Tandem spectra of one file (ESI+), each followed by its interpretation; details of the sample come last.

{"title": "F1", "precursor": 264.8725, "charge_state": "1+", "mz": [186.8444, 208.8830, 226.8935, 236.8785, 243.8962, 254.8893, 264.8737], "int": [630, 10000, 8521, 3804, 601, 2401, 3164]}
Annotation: Likely inorganic or metal-containing ion. It comes off at 0.0 min.

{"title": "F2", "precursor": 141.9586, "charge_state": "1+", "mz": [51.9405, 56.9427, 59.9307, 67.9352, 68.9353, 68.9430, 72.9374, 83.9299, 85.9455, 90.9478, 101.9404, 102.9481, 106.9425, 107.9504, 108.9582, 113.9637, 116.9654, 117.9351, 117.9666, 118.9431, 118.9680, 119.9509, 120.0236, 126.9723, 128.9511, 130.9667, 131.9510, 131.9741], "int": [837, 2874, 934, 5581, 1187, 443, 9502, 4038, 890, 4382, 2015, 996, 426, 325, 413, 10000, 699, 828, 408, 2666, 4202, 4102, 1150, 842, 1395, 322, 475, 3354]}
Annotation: Likely inorganic or metal-containing ion. It comes off at 0.0 min.

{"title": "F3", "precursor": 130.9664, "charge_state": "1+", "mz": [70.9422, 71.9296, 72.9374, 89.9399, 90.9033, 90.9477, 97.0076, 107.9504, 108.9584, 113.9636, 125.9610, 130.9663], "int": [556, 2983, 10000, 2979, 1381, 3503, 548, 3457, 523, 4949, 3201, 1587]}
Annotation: Likely inorganic or metal-containing ion. It comes off at 0.1 min.

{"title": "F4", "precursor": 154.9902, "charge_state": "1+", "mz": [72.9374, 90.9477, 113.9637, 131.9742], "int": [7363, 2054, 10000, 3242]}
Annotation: Likely inorganic or metal-containing ion. It comes off at 0.1 min.

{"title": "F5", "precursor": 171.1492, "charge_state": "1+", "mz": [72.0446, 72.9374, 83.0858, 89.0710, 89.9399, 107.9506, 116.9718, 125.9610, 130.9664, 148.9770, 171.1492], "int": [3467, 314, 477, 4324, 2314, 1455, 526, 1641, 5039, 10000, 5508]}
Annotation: Fragment formulas: 89.0710 C3H9N2O+, 83.0858 C6H11+, 72.0446 C3H6NO+. Best ion formula, uncertain: C9H19N2O+. Much of the strong signal is not assigned to this ion. It comes off at 0.1 min.

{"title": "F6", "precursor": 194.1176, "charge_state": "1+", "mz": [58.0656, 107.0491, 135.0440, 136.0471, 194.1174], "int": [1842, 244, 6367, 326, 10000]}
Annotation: Mass differences fit C3H9N to 135.0440. Main product ions: 135.0440 C8H7O2+, 58.0656 C3H8N+. [M]+ of C11H16NO2; best candidate, uncertain: (4-carboxyphenyl)methyl-trimethylazanium, C[N+](C)(C)Cc1ccc(C(=O)O)cc1. It comes off at 0.1 min.
Ranked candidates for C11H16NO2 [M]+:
- 0.58 (4-carboxyphenyl)methyl-trimethylazanium, C[N+](C)(C)Cc1ccc(C(=O)O)cc1
- 0.06 (3-carboxyphenyl)methyl-trimethylazanium, C[N+](C)(C)Cc1cccc(C(=O)O)c1
- 0.36 not listed

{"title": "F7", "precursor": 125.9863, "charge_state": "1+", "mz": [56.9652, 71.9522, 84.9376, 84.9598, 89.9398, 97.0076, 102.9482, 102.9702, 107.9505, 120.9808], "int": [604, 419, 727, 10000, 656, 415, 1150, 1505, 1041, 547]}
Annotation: Likely inorganic or metal-containing ion. It comes off at 0.1 min.

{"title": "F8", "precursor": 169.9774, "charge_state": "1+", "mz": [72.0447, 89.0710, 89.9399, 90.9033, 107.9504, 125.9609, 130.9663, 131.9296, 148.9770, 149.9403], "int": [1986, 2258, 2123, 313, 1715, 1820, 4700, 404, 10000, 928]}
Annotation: Likely inorganic or metal-containing ion. It comes off at 0.1 min.

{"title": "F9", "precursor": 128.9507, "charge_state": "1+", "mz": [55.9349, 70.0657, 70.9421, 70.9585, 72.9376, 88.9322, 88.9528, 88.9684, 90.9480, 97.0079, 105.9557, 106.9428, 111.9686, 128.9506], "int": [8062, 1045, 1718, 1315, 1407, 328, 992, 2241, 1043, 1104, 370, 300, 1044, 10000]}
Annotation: Likely inorganic or metal-containing ion. It comes off at 0.1 min.

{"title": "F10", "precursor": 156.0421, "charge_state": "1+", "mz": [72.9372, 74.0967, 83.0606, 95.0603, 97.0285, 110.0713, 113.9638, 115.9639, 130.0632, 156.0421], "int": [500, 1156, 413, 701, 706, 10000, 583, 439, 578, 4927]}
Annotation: Likely inorganic or metal-containing ion. This scan alone may not settle the call. It comes off at 0.2 min.

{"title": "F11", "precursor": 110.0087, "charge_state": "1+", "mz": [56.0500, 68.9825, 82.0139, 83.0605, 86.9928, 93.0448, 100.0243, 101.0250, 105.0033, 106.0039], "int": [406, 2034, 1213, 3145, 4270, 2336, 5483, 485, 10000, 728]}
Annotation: Probably not a sample metabolite as such: magnesium adduct ion, MgC3H4NO2+. It comes off at 0.2 min.

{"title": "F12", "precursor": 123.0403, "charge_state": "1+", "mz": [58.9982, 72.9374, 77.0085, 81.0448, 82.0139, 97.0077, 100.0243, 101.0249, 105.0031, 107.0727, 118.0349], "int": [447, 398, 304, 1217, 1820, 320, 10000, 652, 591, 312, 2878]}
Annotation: Probably not a sample metabolite as such: magnesium adduct ion, MgC4H7N2O+. It comes off at 0.2 min.

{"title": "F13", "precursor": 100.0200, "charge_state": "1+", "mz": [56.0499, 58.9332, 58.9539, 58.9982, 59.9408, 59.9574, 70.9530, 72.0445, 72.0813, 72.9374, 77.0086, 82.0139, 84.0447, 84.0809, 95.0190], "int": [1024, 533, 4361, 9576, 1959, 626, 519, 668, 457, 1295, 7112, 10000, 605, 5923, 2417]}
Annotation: Unknown. It comes off at 0.2 min.

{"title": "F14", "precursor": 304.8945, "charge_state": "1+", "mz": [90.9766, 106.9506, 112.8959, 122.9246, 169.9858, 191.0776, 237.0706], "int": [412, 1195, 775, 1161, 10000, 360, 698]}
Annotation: Likely inorganic or metal-containing ion. It comes off at 0.2 min.

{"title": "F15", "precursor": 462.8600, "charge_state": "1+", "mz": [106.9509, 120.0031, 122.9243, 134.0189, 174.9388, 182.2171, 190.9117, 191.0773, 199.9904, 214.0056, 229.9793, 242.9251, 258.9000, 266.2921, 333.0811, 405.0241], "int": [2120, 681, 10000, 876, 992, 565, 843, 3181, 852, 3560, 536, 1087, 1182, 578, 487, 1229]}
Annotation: Likely inorganic or metal-containing ion. It comes off at 0.3 min.

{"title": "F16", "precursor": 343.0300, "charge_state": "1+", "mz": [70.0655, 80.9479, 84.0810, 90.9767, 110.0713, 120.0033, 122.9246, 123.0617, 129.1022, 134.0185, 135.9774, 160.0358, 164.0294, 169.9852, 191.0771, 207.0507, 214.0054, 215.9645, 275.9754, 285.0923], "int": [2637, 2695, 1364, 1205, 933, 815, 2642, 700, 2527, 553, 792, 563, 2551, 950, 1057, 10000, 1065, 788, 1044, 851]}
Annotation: By mass alone: 129.1022 C6H13N2O+, 110.0713 C5H8N3+, 84.0810 C5H10N+, 70.0655 C4H8N+. It comes off at 0.3 min.

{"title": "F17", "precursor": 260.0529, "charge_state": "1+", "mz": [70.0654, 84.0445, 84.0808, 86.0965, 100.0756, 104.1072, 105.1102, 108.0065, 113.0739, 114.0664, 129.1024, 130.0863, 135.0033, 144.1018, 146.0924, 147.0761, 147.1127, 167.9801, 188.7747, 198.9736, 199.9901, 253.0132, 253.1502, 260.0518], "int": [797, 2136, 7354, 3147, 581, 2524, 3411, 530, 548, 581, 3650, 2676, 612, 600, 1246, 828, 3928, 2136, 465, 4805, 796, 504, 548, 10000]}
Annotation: Best ion formula, uncertain: C11H11NNaO5+. This ion alone may not settle the call. It comes off at 0.3 min.

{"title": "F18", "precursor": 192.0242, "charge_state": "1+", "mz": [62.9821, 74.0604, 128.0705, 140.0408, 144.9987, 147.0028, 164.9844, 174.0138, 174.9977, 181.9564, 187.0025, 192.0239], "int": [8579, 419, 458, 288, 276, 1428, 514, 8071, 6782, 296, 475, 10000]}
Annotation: Mass differences fit NH3 to 174.9977, H2O to 174.0138, CH3NO to 147.0028, C5H7NO3 to 62.9821. It comes off at 0.3 min.

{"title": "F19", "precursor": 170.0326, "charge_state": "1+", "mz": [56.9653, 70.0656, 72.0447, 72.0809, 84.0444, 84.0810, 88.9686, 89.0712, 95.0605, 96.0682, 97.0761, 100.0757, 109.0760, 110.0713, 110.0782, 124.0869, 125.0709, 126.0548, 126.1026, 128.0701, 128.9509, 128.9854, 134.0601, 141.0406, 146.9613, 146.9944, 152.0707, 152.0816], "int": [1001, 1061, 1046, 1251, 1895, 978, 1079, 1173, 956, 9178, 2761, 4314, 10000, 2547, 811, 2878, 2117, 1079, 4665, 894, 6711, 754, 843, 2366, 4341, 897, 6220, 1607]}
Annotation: Likely inorganic or metal-containing ion. This scan alone may not settle the call. It comes off at 0.3 min.

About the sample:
Organism or sample type: Rattus
Acquired on: Q Exactive
Preparation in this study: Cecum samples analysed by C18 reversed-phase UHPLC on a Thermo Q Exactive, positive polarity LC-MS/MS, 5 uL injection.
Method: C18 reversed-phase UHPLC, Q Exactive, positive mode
Material: cecum
Project: SEED - Rat Cecum
Repository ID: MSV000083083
